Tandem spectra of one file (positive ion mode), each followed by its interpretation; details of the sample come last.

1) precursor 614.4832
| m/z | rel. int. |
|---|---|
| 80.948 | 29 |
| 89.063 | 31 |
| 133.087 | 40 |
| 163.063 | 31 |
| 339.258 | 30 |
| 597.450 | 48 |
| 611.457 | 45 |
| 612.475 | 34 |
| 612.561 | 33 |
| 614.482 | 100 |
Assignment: Ion formula C31H68NO10+; adduct and structure open. This scan alone may not settle the call. Eluted at 7.0 min.

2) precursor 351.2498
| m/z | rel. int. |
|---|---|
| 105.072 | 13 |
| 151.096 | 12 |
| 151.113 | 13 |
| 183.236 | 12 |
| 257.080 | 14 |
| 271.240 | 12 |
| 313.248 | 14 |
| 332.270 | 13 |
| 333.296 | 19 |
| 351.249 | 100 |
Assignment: Ion formula C19H36NaO4+; adduct and structure open. This ion alone may not settle the call. Eluted at 6.9 min.

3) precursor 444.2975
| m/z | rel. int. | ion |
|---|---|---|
| 89.061 | 14 | C4H9O2+ |
| 109.104 | 12 |  |
| 133.087 | 20 | C6H13O3+ |
| 151.096 | 38 | C6H15O4+ |
| 152.099 | 12 |  |
| 231.053 | 11 | C6H15O7S+ |
| 291.291 | 11 |  |
| 347.316 | 100 | C20H43O4+ |
| 348.319 | 28 |  |
| 364.350 | 17 |  |
Assignment: Ion C20H46NO7S+, likely [M+NH4]+ of C20H42O7S; structure open. Class: Organic sulfuric acids and derivatives. This scan alone may not settle the call. Eluted at 7.1 min.
Chance of each structure for C20H42O7S [M+NH4]+: 2-[2-(2-tetradecoxyethoxy)ethoxy]ethyl hydrogen sulfate, CCCCCCCCCCCCCCOCCOCCOCCOS(=O)(=O)O, p=45%; other, p=55%

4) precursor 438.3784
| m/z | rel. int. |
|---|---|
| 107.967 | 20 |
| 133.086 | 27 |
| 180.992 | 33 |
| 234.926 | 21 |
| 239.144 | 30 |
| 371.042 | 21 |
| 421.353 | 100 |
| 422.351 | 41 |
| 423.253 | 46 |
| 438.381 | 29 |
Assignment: Ion formula C23H52NO6+; adduct and structure open. This scan alone may not settle the call. Much of the strong signal is not assigned to this ion. Eluted at 7.0 min.

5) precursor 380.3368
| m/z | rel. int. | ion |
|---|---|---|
| 89.061 | 21 |  |
| 133.084 | 24 |  |
| 134.090 | 14 |  |
| 177.109 | 14 |  |
| 195.122 | 57 | C8H19O5+ |
| 343.220 | 10 |  |
| 352.993 | 10 |  |
| 363.311 | 100 | C20H43O5+ |
| 364.315 | 35 |  |
| 365.324 | 11 |  |
Assignment: [M+NH4]+ of C20H42O5; probably 3,6,9,12-Tetraoxatetracosan-1-ol, CCCCCCCCCCCCOCCOCCOCCOCCO or a near isomer. Eluted at 6.9 min.
Chance of each structure for C20H42O5 [M+NH4]+: 3,6,9,12-Tetraoxatetracosan-1-ol, CCCCCCCCCCCCOCCOCCOCCOCCO, p=83%; other, p=17%

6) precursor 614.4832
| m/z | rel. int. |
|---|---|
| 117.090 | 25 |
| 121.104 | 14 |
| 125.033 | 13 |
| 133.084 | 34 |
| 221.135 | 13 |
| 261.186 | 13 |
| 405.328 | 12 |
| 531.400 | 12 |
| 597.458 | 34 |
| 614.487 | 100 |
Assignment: Ion formula C31H68NO10+; adduct and structure open. This scan alone may not settle the call. Eluted at 6.8 min.

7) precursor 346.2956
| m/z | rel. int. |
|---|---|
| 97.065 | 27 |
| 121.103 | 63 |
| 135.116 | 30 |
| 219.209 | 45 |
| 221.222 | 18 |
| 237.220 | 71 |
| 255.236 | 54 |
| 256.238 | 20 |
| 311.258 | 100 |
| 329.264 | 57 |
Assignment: Probably MG 16:1, C19H36O4, as [M+NH4]+. Eluted at 6.9 min.

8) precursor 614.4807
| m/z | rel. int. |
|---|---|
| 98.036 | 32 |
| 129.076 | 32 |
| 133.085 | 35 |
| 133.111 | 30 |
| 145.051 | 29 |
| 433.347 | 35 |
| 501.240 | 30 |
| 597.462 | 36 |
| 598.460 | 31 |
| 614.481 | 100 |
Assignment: Tentative composition C31H68NO10+. This scan alone may not settle the call. Eluted at 6.7 min.

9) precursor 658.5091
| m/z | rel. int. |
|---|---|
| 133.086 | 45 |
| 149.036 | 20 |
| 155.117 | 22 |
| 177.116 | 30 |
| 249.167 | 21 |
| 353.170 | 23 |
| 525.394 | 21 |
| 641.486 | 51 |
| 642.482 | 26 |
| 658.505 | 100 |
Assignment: Tentative composition C33H72NO11+. This scan alone may not settle the call. Eluted at 6.7 min.

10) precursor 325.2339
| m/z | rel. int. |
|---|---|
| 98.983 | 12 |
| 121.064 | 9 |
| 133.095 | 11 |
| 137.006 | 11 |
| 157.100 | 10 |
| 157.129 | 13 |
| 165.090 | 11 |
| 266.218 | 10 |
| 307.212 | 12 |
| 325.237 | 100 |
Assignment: Ion formula C17H34NaO4+; adduct and structure open. This ion alone may not settle the call. Eluted at 6.7 min.

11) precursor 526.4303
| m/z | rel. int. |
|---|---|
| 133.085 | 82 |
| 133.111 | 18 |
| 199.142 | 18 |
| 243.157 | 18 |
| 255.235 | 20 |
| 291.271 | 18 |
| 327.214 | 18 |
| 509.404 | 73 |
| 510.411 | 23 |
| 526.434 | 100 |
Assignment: Tentative composition C27H60NO8+. This scan alone may not settle the call. Eluted at 6.8 min.

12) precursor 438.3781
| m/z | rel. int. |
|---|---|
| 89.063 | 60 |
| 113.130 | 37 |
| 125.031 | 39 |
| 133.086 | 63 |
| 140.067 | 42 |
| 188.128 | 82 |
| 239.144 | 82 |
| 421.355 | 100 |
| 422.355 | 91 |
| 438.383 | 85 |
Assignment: Ion formula C23H52NO6+; adduct and structure open. This scan alone may not settle the call. Eluted at 7.0 min.

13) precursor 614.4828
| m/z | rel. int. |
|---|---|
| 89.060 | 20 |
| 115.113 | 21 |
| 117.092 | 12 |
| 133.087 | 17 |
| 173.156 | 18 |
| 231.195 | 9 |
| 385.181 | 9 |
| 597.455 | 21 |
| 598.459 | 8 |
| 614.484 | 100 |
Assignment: Ion formula C31H68NO10+; adduct and structure open. This scan alone may not settle the call. Eluted at 6.8 min.

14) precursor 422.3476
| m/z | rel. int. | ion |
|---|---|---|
| 85.028 | 65 | C4H5O2+ |
| 91.041 | 11 |  |
| 97.029 | 9 | C5H5O2+ |
| 109.027 | 8 |  |
| 127.039 | 46 | C6H7O3+ |
| 145.050 | 100 | C6H9O4+ |
| 163.061 | 38 | C6H11O5+ |
| 180.088 | 30 | C6H14NO5+ |
| 239.148 | 20 | C10H23O6+ |
| 407.337 | 11 |  |
Assignment: Tentative composition C22H48NO6+. Eluted at 6.8 min.

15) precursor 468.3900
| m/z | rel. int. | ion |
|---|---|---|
| 89.059 | 11 |  |
| 133.087 | 22 |  |
| 140.066 | 8 |  |
| 177.111 | 21 |  |
| 239.149 | 7 | C10H23O6+ |
| 283.178 | 19 |  |
| 451.363 | 100 | C24H51O7+ |
| 451.416 | 7 |  |
| 452.369 | 19 |  |
| 468.390 | 49 | precursor |
Assignment: Tentative composition C24H54NO7+. This scan alone may not settle the call. Eluted at 6.9 min.

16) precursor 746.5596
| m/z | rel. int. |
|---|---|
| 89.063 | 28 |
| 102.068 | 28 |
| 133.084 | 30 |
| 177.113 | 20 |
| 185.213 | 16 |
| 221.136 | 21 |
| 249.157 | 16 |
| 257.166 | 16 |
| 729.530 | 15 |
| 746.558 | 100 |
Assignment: Tentative composition C37H80NO13+. This scan alone may not settle the call. Eluted at 7.0 min.

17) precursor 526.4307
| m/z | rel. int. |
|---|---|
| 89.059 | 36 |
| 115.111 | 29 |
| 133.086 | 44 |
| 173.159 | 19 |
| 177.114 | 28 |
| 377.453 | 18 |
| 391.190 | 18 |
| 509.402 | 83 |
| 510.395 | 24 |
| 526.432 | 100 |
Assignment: Tentative composition C27H60NO8+. This scan alone may not settle the call. Eluted at 6.9 min.

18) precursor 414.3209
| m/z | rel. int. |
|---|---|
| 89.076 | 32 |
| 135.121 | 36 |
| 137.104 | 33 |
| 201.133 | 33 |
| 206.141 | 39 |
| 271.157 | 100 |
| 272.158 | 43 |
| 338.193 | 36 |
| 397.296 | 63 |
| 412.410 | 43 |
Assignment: Mass differences fit NH3 to 397.296. Eluted at 6.7 min.

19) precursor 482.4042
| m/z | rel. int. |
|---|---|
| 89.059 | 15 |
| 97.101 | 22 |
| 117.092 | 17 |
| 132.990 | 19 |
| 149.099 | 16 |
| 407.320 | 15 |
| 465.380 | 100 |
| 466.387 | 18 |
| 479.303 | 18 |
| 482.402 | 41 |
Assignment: Ion formula C25H56NO7+; adduct and structure open. This scan alone may not settle the call. Eluted at 6.8 min.

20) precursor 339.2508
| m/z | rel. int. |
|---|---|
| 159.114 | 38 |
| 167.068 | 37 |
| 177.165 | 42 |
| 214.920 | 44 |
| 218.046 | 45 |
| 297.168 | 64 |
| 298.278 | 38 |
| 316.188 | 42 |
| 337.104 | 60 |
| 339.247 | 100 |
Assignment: Ion formula C18H36NaO4+; adduct and structure open. This ion alone may not settle the call. Much of the strong signal is not assigned to this ion. Eluted at 7.0 min.

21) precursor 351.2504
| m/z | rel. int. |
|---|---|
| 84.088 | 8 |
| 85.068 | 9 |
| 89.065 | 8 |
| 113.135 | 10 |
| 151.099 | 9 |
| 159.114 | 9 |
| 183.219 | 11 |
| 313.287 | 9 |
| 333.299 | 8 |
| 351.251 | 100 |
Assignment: Ion formula C19H36NaO4+; adduct and structure open. This ion alone may not settle the call. Eluted at 6.9 min.

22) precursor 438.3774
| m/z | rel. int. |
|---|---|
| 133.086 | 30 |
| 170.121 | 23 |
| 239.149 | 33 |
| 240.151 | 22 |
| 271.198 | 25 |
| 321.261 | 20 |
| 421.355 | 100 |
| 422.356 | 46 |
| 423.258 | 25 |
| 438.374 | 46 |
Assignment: Ion formula C23H52NO6+; adduct and structure open. This scan alone may not settle the call. Eluted at 6.9 min.

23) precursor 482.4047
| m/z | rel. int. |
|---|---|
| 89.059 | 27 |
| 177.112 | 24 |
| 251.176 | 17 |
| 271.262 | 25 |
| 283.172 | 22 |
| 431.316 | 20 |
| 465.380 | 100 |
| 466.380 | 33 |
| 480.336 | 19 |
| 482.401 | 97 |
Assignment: Tentative composition C25H56NO7+. This scan alone may not settle the call. Much of the strong signal is not assigned to this ion. Eluted at 6.9 min.

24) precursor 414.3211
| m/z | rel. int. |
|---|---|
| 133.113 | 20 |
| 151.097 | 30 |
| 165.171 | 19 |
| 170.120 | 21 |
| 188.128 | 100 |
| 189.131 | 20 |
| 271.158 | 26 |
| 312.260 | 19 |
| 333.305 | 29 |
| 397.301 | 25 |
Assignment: Formula candidates: C23H44NO5+, score 0.15. Eluted at 6.7 min.

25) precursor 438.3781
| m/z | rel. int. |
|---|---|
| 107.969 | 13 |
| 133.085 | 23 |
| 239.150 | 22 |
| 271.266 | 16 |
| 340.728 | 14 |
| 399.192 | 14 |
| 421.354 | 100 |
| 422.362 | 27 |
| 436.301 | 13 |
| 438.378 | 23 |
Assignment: Ion formula C23H52NO6+; adduct and structure open. This scan alone may not settle the call. Eluted at 6.9 min.

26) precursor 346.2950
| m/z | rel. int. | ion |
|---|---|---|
| 111.080 | 12 | C7H11O+ |
| 121.100 | 40 |  |
| 219.211 | 32 | C16H27+ |
| 220.218 | 17 |  |
| 237.222 | 100 | C16H29O+ |
| 238.224 | 20 |  |
| 255.231 | 22 | C16H31O2+ |
| 311.258 | 28 | C19H35O3+ |
| 329.269 | 37 | C19H37O4+ |
| 330.271 | 14 |  |
Assignment: Probably MG 16:1, C19H36O4, as [M+NH4]+. Eluted at 7.0 min.

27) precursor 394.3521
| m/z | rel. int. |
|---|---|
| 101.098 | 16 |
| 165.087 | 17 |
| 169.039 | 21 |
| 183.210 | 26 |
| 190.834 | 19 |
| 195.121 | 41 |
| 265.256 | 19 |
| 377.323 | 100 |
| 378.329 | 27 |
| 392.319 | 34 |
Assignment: Ion formula C21H48NO5+; adduct and structure open. This scan alone may not settle the call. Much of the strong signal is not assigned to this ion. Eluted at 7.1 min.

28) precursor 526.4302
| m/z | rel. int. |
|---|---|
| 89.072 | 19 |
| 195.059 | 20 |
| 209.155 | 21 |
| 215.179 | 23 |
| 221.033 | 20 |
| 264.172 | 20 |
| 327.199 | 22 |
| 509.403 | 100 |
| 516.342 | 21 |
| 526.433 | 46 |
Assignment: Tentative composition C27H60NO8+. This scan alone may not settle the call. Eluted at 7.1 min.

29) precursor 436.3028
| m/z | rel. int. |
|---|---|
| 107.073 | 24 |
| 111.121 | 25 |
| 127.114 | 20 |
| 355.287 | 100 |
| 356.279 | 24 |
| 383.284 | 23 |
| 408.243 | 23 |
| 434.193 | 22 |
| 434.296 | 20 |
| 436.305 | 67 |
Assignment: No annotation. Eluted at 6.7 min.

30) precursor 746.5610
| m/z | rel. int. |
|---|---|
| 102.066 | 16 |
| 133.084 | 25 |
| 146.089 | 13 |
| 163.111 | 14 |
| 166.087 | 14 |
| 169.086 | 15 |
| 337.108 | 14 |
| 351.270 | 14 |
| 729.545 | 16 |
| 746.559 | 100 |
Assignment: Tentative composition C37H80NO13+. This scan alone may not settle the call. Eluted at 6.8 min.

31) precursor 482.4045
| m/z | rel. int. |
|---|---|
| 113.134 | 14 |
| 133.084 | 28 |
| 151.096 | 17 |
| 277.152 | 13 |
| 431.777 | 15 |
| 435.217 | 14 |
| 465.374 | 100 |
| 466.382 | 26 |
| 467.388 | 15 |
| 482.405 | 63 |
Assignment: Ion formula C25H56NO7+; adduct and structure open. This scan alone may not settle the call. Eluted at 6.9 min.

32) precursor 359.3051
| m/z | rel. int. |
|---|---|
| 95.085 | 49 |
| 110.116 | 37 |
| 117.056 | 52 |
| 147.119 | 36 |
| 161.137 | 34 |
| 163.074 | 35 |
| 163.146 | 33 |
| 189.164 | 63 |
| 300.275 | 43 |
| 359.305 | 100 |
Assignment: Ion formula C23H39N2O+; adduct and structure open. This scan alone may not settle the call. Much of the strong signal is not assigned to this ion. Eluted at 7.0 min.

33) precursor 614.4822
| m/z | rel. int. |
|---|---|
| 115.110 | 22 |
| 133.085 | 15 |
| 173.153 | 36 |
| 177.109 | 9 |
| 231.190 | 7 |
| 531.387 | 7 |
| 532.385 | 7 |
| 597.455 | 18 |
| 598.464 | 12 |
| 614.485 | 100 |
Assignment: Ion formula C31H68NO10+; adduct and structure open. This scan alone may not settle the call. Eluted at 6.8 min.

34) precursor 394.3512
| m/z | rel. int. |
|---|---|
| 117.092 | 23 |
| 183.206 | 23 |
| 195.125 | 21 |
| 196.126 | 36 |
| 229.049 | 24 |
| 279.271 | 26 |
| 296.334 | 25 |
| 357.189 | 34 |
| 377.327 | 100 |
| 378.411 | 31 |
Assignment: Ion formula C21H48NO5+; adduct and structure open. This scan alone may not settle the call. Much of the strong signal is not assigned to this ion. Eluted at 6.9 min.

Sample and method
Organism: Homo sapiens
MS platform: maXis
This injection: treatment: common beauty products applied; method: C18 positive ESI, maXis Q-TOF; time: week 5.5; clinical group: healthy; material: skin swab, Face
Title: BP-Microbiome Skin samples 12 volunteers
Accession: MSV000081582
